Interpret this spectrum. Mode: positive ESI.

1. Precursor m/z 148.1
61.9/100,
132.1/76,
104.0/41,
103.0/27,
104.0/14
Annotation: Likely inorganic or metal-containing ion. A better scan would help confirm this. Elutes at 12.6 min.

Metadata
Instrument: ABI Sciex 5600 TripleTOF
Study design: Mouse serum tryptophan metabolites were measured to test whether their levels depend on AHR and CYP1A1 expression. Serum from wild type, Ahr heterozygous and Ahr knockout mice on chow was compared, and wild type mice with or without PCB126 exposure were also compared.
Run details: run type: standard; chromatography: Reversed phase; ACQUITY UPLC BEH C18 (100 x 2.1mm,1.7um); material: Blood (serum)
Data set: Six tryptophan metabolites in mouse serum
